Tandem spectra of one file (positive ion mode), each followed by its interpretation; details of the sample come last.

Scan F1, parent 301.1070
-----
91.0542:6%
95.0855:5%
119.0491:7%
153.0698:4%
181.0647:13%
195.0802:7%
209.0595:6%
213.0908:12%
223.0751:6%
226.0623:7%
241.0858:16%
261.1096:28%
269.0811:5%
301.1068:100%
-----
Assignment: The ion is C17H17O5+. Observed at 271 s.
Assigned peaks: 91.0542 C7H7+; 95.0855 C7H11+; 119.0491 C8H7O+; 153.0698 C12H9+; 181.0647 C13H9O+; 195.0802 C14H11O+; 209.0595 C14H9O2+ (C3H8O3 lost); 213.0908 C14H13O2+ (C3H4O3 lost); 223.0751 C15H11O2+ (C2H6O3 lost); 226.0623 C14H10O3+•; 241.0858 C15H13O3+ (C2H4O2 lost); 269.0811 C16H13O4+ (CH4O lost); 301.1068 C17H17O5+ (precursor)

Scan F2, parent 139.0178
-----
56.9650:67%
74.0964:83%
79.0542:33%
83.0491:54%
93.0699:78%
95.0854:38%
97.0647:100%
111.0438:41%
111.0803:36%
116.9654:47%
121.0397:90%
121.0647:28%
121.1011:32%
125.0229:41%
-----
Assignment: No formula scored well. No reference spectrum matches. Observed at 273 s.

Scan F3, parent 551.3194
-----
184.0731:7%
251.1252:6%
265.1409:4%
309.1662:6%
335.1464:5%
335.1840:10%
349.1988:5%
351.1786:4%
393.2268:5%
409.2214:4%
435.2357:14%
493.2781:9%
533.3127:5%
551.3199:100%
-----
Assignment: No formula scored well. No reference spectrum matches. Observed at 277 s.

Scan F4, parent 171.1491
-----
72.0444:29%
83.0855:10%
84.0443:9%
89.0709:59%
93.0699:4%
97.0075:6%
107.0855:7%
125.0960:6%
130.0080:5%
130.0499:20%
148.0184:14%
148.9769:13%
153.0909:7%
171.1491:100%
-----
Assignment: Likely formula C9H18N2O ([M+H]+, ion C9H19N2O+). Observed at 280 s.
Chance of each structure for C9H18N2O [M+H]+: 3-Cyclohexyl-1,1-dimethylurea, CN(C)C(=O)NC1CCCCC1 0.14; other 0.86
Assigned peaks: 72.0444 C3H6NO+ (C6H13N lost); 83.0855 C6H11+ (C3H8N2O lost); 84.0443 C4H6NO+ (C5H13N lost); 89.0709 C3H9N2O+ (C6H10 lost); 93.0699 C7H9+ (C2H10N2O lost); 107.0855 C8H11+ (CH8N2O lost); 125.0960 C8H13O+ (CH6N2 lost); 171.1491 C9H19N2O+ (precursor)

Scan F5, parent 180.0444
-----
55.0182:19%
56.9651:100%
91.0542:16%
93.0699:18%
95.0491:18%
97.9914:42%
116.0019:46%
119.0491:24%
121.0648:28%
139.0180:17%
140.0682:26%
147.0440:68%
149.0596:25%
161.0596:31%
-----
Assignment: Likely calcium adduct ion: CaC6H10N3O+. A better scan would help confirm this. Observed at 280 s.

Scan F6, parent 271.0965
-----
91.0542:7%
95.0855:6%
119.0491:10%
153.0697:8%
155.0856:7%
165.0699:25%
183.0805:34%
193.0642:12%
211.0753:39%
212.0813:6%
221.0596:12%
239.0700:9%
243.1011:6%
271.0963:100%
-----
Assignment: Tentatively COc1cc(C=Cc2ccc(O)c(C=O)c2)ccc1O or a related isomer (C16H14O4, [M+H]+). Likely class: Stilbenes. Observed at 281 s.
Chance of each structure for C16H14O4 [M+H]+: COc1cc(C=Cc2ccc(O)c(C=O)c2)ccc1O 0.12; COc1cc(C=Cc2ccc(O)cc2)cc(C=O)c1O (in silico) 0.05; other 0.83
Assigned peaks: 91.0542 C7H7+; 119.0491 C8H7O+; 153.0697 C12H9+; 155.0856 C12H11+; 165.0699 C13H9+; 183.0805 C13H11O+ (C3H4O3 lost); 193.0642 C14H9O+ (C2H6O3 lost); 211.0753 C14H11O2+ (C2H4O2 lost); 221.0596 C15H9O2+ (CH6O2 lost); 239.0700 C15H11O3+ (CH4O lost); 243.1011 C15H15O3+ (CO lost); 271.0963 C16H15O4+ (precursor)

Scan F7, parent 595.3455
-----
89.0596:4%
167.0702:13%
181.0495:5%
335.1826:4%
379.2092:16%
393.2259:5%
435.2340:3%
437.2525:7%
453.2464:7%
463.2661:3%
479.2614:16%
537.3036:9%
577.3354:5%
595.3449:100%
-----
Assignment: Tentative composition C30H52NaO10+. Observed at 281 s.
Assigned peaks: 89.0596 C4H9O2+; 167.0702 C9H11O3+; 181.0495 C9H9O4+; 335.1826 C17H28NaO5+; 379.2092 C19H32NaO6+; 435.2340 C22H36NaO7+; 437.2525 C24H37O7+; 463.2661 C24H40NaO7+; 479.2614 C24H40NaO8+; 577.3354 C30H50NaO9+ (H2O lost); 595.3449 C30H52NaO10+ (precursor)

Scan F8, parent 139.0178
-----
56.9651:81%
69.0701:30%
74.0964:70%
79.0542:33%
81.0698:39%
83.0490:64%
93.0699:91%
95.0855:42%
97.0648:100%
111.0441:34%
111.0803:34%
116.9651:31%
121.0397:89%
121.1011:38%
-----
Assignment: No formula scored well. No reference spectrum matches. Observed at 285 s.

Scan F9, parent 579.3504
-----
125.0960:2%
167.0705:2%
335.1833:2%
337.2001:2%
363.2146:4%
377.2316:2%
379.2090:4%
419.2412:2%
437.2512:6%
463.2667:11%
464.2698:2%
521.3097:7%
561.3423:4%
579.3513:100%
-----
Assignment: Small ions: 167.0705 C9H11O3+, 125.0960 C8H13O+. No formula scored well. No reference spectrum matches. Observed at 289 s.

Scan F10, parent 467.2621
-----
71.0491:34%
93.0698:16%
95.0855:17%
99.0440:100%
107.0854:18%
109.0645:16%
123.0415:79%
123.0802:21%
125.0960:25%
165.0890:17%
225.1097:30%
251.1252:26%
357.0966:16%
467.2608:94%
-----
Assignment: Tentative composition C23H40NaO8+. Another ion of the same compound would help confirm this. Observed at 292 s.
Assigned peaks: 71.0491 C4H7O+; 93.0698 C7H9+; 95.0855 C7H11+; 99.0440 C5H7O2+; 107.0854 C8H11+; 109.0645 C7H9O+; 123.0415 C5H8NaO2+; 123.0802 C8H11O+; 125.0960 C8H13O+; 165.0890 C8H14NaO2+; 225.1097 C10H18NaO4+; 251.1252 C12H20NaO4+; 467.2608 C23H40NaO8+ (precursor)

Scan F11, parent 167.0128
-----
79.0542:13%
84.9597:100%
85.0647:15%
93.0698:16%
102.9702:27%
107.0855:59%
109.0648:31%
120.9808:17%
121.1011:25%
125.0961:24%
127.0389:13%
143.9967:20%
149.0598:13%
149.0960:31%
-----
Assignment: Likely calcium adduct ion: CaC5H7N2O2+. Observed at 296 s.

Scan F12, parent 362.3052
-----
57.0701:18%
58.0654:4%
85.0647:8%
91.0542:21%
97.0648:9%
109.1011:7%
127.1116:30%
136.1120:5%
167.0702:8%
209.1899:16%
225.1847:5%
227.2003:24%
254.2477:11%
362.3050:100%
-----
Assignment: Likely formula C23H40NO2 ([M]+, ion C23H40NO2+). Observed at 299 s.
Chance of each structure for C23H40NO2 [M]+: C[N+](C)(CCCCCCCCCCCCCC(=O)O)Cc1ccccc1 0.11; other 0.89
Assigned peaks: 57.0701 C4H9+; 58.0654 C3H8N+; 85.0647 C5H9O+; 91.0542 C7H7+; 97.0648 C6H9O+; 109.1011 C8H13+; 127.1116 C8H15O+; 136.1120 C9H14N+; 209.1899 C14H25O+; 225.1847 C14H25O2+; 227.2003 C14H27O2+; 254.2477 C16H32NO+; 362.3050 C23H40NO2+ (precursor)

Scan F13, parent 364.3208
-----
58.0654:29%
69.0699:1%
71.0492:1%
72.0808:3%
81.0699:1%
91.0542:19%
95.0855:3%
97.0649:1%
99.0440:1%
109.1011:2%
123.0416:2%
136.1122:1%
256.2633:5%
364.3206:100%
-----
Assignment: Likely formula C23H42NO2 ([M]+, ion C23H42NO2+). Observed at 304 s.
Chance of each structure for C23H42NO2 [M]+: C[N+](C)(CCCCCCCCCCCCC(O)CO)Cc1ccccc1 (in silico) 0.12; other 0.88
Assigned peaks: 58.0654 C3H8N+; 71.0492 C4H7O+; 72.0808 C4H10N+; 81.0699 C6H9+; 91.0542 C7H7+; 95.0855 C7H11+; 97.0649 C6H9O+; 99.0440 C5H7O2+; 109.1011 C8H13+; 256.2633 C16H34NO+; 364.3206 C23H42NO2+ (precursor)

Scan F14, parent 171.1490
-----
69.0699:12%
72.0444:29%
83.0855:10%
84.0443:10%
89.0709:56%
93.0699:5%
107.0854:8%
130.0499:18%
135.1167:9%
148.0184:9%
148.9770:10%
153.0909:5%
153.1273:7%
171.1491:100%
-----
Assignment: Likely formula C9H18N2O ([M+H]+, ion C9H19N2O+). Observed at 305 s.
Chance of each structure for C9H18N2O [M+H]+: 3-Cyclohexyl-1,1-dimethylurea, CN(C)C(=O)NC1CCCCC1 0.14; other 0.86
Assigned peaks: 69.0699 C5H9+; 72.0444 C3H6NO+ (C6H13N lost); 83.0855 C6H11+ (C3H8N2O lost); 84.0443 C4H6NO+ (C5H13N lost); 89.0709 C3H9N2O+ (C6H10 lost); 93.0699 C7H9+ (C2H10N2O lost); 107.0854 C8H11+ (CH8N2O lost); 171.1491 C9H19N2O+ (precursor)

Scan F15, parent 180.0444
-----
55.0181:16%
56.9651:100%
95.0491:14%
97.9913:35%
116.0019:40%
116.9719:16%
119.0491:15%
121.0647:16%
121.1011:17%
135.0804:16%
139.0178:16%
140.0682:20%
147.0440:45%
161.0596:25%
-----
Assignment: Small ions: 55.0181 C3H3O+. No formula scored well. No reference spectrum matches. Observed at 305 s.

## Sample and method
Source given for the study: built environment
Acquired on: Q Exactive
Study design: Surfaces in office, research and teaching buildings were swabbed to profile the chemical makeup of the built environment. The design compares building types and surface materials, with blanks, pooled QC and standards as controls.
Method: C18 positive ESI Q Exactive Plus
Extract: 50% ethanol
Surface location: water_fountain
Material: metal surface swab
Setting: teaching building
Dataset: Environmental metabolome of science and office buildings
Tags: built environment
Repository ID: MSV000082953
